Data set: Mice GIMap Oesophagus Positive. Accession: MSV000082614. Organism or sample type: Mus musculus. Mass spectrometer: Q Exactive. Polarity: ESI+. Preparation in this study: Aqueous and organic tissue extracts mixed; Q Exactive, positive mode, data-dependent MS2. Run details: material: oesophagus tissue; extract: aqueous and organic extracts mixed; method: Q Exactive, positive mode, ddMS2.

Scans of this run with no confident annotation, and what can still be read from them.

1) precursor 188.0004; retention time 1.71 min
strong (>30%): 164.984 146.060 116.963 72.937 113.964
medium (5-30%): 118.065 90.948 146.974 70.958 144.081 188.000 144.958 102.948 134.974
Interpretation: Probably not a sample metabolite as such: iron adduct ion, FeC5H10NO3+.

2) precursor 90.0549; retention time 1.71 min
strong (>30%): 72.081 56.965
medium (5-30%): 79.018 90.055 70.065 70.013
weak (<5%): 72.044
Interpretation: Ion formula C3H8NO2+; adduct and structure open. Some main peaks are unassigned, so the spectrum may be mixed.

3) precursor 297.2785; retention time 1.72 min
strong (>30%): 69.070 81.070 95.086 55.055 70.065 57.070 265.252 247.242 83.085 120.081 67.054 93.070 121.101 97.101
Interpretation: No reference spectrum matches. No confident formula. Mass differences fit CH4O to 265.252. Small ions: 95.086 C7H11+, 81.070 C6H9+, 70.065 C4H8N+, 69.070 C5H9+, 55.055 C4H7+. Commonly read as 70.065 (proline immonium), though other structures fit.

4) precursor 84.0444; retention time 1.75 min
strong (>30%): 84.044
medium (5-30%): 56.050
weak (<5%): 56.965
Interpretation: C4H6NO+; most likely C4H5NO as [M+H]+. No structure assigned.

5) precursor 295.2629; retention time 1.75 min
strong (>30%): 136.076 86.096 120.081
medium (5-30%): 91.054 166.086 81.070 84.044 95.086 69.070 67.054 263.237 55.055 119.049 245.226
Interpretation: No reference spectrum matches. No confident formula. Mass differences fit CH4O to 263.237. Small ions: 95.086 C7H11+, 91.054 C7H7+, 86.096 C5H12N+, 84.044 C4H6NO+, 81.070 C6H9+. Commonly read as 91.054 (benzyl or tropylium), 86.096 (leucine or isoleucine immonium), 84.044 (glutamate or glutamine fragment), though other structures fit.

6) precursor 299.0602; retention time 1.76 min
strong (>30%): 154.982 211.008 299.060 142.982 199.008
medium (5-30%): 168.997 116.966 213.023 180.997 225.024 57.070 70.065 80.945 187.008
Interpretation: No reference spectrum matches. No confident formula. Small ions: 70.065 C4H8N+, 57.070 C4H9+. Commonly read as 70.065 (proline immonium), though other structures fit.

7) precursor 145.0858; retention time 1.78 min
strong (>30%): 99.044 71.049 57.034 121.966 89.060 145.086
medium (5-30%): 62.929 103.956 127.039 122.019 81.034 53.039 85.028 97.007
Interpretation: Ion formula C7H13O3+; adduct and structure open.
Ranked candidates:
  1-butyrylglycerol, CCCC(=O)OCC(O)CO as [M+H-H2O]+ 0.21
  3-oxopropyl butanoate, CCCC(=O)OCCC=O as [M+H]+ 0.03
  other 0.76

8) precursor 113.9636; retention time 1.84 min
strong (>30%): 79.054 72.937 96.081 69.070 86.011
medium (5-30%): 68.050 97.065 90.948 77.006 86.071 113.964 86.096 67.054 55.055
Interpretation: Probably not a sample metabolite as such: iron adduct ion, FeC2H4NO+.

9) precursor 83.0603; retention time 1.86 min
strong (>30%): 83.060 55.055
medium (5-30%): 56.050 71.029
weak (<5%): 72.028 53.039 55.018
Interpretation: C4H7N2+; most likely C4H6N2 as [M+H]+. No structure assigned.

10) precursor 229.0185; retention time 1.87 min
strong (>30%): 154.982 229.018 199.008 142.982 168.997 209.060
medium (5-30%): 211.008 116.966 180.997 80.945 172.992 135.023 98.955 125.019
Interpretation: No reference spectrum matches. No confident formula. Mass differences fit H2O to 211.008, CH2O to 199.008, C2H4O2 to 168.997.

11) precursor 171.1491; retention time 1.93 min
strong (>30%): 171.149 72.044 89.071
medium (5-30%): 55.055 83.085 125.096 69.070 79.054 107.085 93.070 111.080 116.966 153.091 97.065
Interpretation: Peaks explained: 89.071 C3H9N2O+, 83.085 C6H11+, 72.044 C3H6NO+, 55.055 C4H7+. C9H19N2O+; most likely C9H18N2O as [M+H]+. No structure assigned.
Ranked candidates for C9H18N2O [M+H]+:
  3-Cyclohexyl-1,1-dimethylurea, CN(C)C(=O)NC1CCCCC1 0.31
  other 0.69

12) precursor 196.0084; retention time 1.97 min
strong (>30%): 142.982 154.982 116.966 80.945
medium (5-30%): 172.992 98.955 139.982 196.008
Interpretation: Reads as inorganic or metal-containing ion.

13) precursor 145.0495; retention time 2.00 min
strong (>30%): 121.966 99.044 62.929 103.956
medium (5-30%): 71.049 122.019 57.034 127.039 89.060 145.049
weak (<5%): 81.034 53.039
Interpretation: Ion formula C6H9O4+; adduct and structure open. Some main peaks are unassigned, so the spectrum may be mixed.

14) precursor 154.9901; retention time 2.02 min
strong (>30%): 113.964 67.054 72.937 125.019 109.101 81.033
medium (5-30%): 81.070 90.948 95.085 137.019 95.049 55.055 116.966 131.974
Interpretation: Probably not a sample metabolite as such: iron adduct ion, FeC4H7N2O+.

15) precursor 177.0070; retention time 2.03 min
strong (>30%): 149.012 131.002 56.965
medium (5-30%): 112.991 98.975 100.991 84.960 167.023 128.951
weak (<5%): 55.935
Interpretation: Probably not a sample metabolite as such: calcium adduct ion, CaC4H9O5+.

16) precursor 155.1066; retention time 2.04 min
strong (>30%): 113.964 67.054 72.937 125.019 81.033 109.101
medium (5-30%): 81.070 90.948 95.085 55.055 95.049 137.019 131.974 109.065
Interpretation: C9H15O2+; most likely C9H14O2 as [M+H]+. No structure assigned. Some main peaks are unassigned, so the spectrum may be mixed.

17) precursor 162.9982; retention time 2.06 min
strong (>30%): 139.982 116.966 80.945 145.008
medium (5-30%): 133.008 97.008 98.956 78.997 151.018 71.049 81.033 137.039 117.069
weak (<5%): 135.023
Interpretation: Reads as inorganic or metal-containing ion. This scan alone may not settle the call.

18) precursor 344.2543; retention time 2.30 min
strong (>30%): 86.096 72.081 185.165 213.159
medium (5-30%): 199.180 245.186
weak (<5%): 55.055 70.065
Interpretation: Tentatively Val-Leu-Ile, CCC(C)C(NC(=O)C(CC(C)C)NC(=O)C(N)C(C)C)C(=O)O or a related isomer (C17H33N3O4, [M+H]+).
Ranked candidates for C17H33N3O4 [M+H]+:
  Val-Ile-Ile, CCC(C)C(NC(=O)C(NC(=O)C(N)C(C)C)C(C)CC)C(=O)O 0.06
  Val-Ile-Leu, CCC(C)C(NC(=O)C(N)C(C)C)C(=O)NC(CC(C)C)C(=O)O 0.04
  Val-Leu-Ile, CCC(C)C(NC(=O)C(CC(C)C)NC(=O)C(N)C(C)C)C(=O)O 0.03
  other 0.87

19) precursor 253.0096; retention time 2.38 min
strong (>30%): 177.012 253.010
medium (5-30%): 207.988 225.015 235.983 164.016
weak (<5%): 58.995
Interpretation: Tentatively Oc1ccc2nc(C3=NC(O)CS3)sc2c1 (C10H8N2O2S2, [M+H]+).
Ranked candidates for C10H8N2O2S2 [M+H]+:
  Oc1ccc2nc(C3=NC(O)CS3)sc2c1 0.63
  Oc1cccc2sc(C3=NC(O)CS3)nc12 (in silico) 0.03
  other 0.34

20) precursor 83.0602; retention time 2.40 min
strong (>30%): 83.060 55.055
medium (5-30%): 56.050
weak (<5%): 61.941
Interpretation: C4H7N2+; most likely C4H6N2 as [M+H]+. No structure assigned.

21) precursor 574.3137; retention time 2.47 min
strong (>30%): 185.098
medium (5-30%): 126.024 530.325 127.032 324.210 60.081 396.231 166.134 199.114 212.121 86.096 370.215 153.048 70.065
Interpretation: Tentative composition C28H49NO9P+. This ion alone may not settle the call.

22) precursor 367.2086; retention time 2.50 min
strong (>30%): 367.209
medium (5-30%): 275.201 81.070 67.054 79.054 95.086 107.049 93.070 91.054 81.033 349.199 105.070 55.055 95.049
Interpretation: Main product ions: 275.201 C18H27O2+, 81.070 C6H9+, 79.054 C6H7+, 67.054 C5H7+. C18H32NaO6+; most likely C18H32O6 as [M+Na]+. No structure assigned.

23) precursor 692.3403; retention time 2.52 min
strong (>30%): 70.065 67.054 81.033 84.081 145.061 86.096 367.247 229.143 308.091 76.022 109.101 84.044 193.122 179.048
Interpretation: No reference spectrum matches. No confident formula. Small ions: 145.061 C5H9N2O3+, 84.081 C5H10N+, 81.033 C5H5O+, 70.065 C4H8N+, 67.054 C5H7+. Commonly read as 84.081 (lysine or pipecolate immonium), 70.065 (proline immonium), though other structures fit.

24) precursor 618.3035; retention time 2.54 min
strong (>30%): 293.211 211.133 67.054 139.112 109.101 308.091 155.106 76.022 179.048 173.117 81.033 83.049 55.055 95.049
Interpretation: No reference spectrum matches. Formula candidates: C28H48N3O10S+ (score 0.10, explains 100%). Small ions: 173.117 C9H17O3+, 155.106 C9H15O2+, 139.112 C9H15O+, 109.101 C8H13+, 67.054 C5H7+.

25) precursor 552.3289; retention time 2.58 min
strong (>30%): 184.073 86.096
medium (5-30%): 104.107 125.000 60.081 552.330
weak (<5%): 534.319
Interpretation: Tentatively the lipid LPC 18:2;O2 (C26H50NO9P, [M+H]+).

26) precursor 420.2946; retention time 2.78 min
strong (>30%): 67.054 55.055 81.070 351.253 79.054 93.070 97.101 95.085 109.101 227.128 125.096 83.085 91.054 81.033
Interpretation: Tentative composition C21H42NO7+.

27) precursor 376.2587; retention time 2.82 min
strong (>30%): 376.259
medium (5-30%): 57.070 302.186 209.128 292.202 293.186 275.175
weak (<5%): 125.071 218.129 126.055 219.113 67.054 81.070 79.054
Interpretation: Likely CC(C)(C)C(=O)Nc1cc(NC(=O)C(C)(C)C)cc(NC(=O)C(C)(C)C)c1 (C21H33N3O3, [M+H]+).
Ranked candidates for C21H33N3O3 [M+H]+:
  CC(C)(C)C(=O)Nc1cc(NC(=O)C(C)(C)C)cc(NC(=O)C(C)(C)C)c1 0.74
  other 0.26

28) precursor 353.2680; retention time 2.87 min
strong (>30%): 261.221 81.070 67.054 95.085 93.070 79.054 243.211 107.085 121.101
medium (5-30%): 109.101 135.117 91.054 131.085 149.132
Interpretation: Tentatively the lipid MG 18:3 (C21H36O4, [M+H]+).

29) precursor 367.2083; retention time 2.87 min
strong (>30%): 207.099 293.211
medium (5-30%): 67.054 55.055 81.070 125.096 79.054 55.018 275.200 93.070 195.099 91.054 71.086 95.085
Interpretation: C18H32NaO6+; most likely C18H32O6 as [M+Na]+. No structure assigned. This ion alone may not settle the call.
